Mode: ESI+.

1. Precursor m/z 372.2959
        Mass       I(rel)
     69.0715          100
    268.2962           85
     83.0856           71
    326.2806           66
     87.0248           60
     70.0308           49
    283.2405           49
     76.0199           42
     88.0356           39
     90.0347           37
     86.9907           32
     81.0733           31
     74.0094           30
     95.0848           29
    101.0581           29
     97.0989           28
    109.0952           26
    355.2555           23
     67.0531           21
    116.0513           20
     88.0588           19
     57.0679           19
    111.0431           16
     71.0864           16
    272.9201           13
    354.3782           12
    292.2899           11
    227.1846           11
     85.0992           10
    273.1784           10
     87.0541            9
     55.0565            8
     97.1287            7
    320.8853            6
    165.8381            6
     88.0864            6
Small ions: 95.0848 C7H11+, 90.0347 C6H4N+, 88.0864 C3H10N3+, 83.0856 C6H11+, 71.0864 C5H11+. Retention 199 s.

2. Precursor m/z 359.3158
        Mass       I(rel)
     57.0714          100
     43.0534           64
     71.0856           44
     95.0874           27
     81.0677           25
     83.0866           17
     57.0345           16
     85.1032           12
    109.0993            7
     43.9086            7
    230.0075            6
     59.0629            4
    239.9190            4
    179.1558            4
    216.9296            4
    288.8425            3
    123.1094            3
Ion formula C21H43O4+; adduct and structure open. This scan alone may not settle the call. Much of the strong signal is not assigned to this ion. Retention 199 s.

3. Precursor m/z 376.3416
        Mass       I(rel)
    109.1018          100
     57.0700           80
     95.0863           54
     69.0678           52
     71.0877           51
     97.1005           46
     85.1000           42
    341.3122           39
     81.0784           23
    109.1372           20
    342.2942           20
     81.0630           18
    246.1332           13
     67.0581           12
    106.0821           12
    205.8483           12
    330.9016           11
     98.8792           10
Small ions: 109.1018 C8H13+, 97.1005 C7H13+, 95.0863 C7H11+, 57.0700 C4H9+. Candidate ion formulas, none certain: C21H46NO4+ (score 0.24, explains 34%). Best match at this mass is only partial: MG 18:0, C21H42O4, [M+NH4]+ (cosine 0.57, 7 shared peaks). Retention 200 s.

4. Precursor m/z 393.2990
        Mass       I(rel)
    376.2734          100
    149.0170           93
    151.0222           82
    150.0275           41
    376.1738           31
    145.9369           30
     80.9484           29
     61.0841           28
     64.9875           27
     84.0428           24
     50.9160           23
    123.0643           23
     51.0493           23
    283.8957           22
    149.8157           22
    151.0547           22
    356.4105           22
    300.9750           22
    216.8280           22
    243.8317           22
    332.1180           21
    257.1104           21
Ion formula probably C22H42NaO4+. This ion alone may not settle the call. Much of the strong signal is not assigned to this ion. Retention 200 s.

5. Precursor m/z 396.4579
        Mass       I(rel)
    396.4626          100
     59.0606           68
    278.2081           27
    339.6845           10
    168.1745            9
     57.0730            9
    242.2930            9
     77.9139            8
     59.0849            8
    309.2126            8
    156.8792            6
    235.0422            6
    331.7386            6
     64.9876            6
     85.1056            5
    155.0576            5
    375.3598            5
Small ions: 168.1745 C11H22N+, 59.0849 C4H11+, 59.0606 C2H7N2+. Retention 205 s.

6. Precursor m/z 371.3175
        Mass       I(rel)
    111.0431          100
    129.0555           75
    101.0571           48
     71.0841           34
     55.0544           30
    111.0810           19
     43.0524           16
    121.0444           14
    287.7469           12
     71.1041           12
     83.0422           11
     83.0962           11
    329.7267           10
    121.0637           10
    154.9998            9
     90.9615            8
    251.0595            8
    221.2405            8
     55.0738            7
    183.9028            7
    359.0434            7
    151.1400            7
Ion formula C22H43O4+; adduct and structure open. Retention 207 s.

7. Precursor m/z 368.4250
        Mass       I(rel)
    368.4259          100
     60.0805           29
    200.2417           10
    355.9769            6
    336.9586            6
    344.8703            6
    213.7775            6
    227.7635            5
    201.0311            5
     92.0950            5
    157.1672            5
Ion formula probably C25H54N+. Retention 207 s.

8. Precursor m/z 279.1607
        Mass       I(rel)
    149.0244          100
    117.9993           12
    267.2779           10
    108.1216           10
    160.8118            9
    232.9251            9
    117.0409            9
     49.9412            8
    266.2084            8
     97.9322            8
Ion formula C16H23O4+; adduct and structure open. This scan alone may not settle the call. Retention 210 s.

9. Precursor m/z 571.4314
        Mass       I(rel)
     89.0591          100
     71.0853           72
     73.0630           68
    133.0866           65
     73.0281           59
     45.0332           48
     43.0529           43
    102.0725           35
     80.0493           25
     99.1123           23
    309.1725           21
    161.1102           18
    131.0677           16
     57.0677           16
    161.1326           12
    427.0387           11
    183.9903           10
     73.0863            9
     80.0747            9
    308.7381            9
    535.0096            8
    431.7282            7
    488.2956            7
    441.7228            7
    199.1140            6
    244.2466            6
Small ions: 161.1326 C12H17+, 133.0866 C6H13O3+, 89.0591 C4H9O2+, 80.0493 C5H6N+, 73.0281 C3H5O2+, 71.0853 C5H11+, 45.0332 C2H5O+. Retention 211 s.

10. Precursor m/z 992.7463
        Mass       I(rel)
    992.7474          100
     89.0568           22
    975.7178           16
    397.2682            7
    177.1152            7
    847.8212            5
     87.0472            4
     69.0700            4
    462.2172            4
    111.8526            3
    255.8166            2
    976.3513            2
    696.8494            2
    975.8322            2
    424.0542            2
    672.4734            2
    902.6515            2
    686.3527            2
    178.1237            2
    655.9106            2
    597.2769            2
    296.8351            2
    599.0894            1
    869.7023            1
Mass differences fit NH3 to 975.7178. Small ions: 69.0700 C5H9+. Retention 213 s.

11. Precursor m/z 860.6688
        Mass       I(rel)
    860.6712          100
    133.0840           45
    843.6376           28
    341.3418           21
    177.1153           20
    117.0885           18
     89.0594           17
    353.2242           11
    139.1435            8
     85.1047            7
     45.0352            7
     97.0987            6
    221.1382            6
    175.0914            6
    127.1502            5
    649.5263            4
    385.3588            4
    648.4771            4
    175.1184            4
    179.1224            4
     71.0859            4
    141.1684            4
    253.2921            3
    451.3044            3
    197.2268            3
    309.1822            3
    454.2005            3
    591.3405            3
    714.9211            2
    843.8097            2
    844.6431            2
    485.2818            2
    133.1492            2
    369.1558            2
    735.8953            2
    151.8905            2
Ion formula probably C44H94NO14+. Retention 216 s.

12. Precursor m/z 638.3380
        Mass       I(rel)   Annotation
    509.1861          100 C25H35O7P2+ (loss of C8H19N)
    621.3110           95 C33H51O7P2+ (loss of NH3)
    565.2478           44 C29H43O7P2+ (loss of C4H11N)
    335.1773           30 C19H28O3P+
    279.1130           22
    271.2051           16   C19H27O+
    453.1257           16
    223.0517            9 C11H12O3P+
    215.1445            8   C15H19O+
    241.1940            6    C18H25+
    510.1875            4
    243.1717            4
     57.0698            4
    621.5168            3
    566.2511            3
    159.0775            3
    509.3933            3
    287.1350            3
    509.4590            2
    213.1602            2
    297.1271            2
    621.6237            2
Ion formula probably C33H54NO7P2+. Retention 217 s.
Candidates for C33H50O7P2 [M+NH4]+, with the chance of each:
  CC(C)(C)c1ccc(OP2OCC3(CO2)COP(=O)(Oc2ccc(C(C)(C)C)cc2C(C)(C)C)OC3)c(C(C)(C)C)c1 (0.39)
  not listed (0.61)

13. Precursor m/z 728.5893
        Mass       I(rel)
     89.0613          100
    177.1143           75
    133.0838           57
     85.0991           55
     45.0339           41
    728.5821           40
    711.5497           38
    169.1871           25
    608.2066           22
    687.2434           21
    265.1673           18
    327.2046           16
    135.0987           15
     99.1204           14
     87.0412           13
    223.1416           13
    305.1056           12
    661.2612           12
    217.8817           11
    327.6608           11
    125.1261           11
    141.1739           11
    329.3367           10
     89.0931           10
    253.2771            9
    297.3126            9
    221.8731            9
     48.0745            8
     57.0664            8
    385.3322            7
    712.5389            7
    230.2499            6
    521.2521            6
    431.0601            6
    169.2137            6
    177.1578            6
Ion formula probably C38H82NO11+. Much of the strong signal is not assigned to this ion. Retention 221 s.

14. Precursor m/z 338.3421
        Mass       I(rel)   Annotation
     69.0701          100      C5H9+
     83.0850           62     C6H11+
     57.0700           59      C4H9+
     71.0846           57     C5H11+
     55.0557           41
     97.0992           40
     43.0531           33
     95.0856           29     C7H11+
     72.0807           26    C4H10N+
     81.0701           26      C6H9+
     93.0715           24
    111.1145           24
    135.1170           23    C10H15+
    149.1287           23
    111.0805           22    C7H11O+
    107.0847           18     C8H11+
    114.0942           16
    121.0970           15
    261.2585           12 C19H33+ (loss of C3H11NO)
    128.1030           12
    125.1323           11     C9H17+
    123.1149           10
    100.1112           10    C6H14N+
     98.0930           10
    109.0977            9
     67.0541            9      C5H7+
     84.0825            8
    100.0714            8
    233.2313            8
    163.1522            7
     57.0317            7
     97.0647            7     C6H9O+
    176.0305            7
     43.0171            6     C2H3O+
     98.1147            6
     85.1044            6
Likely the lipid FA 22:1 amide (C22H43NO, [M+H]+). Retention 223 s.

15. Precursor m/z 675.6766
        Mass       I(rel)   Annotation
    338.3430          100  C22H44NO+
    321.3173           35   C22H41O+
    303.3036           20    C22H39+
     97.0977            9
     83.0850            6     C6H11+
     69.0719            6
     81.0683            6
    170.1552            6
    149.1255            6
    153.1287            5
    233.2348            5
    109.0979            5
    339.3404            5
    139.1467            5
    212.2003            4  C13H26NO+
     57.0715            4
    240.2311            4  C15H30NO+
    142.1228            4   C8H16NO+
    111.1188            4
    198.1889            3
    113.0943            3
     71.0842            3
    151.1414            3
    193.1929            2
    111.0792            2
    226.2098            2
Likely the lipid FA 22:1 amide (C22H43NO, [2M+H]+). This ion alone may not settle the call. Retention 224 s.

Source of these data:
Source: Canis lupus familiaris
This injection: method: LC-QTOF CSH column, positive mode, MS/MS; material: duodenum contents (pooled)
Title: Metabolomics Workbench ST000328 - GNPS - Primary metabolites at different points along dog gastrointestinal tract (CSH chromatography)
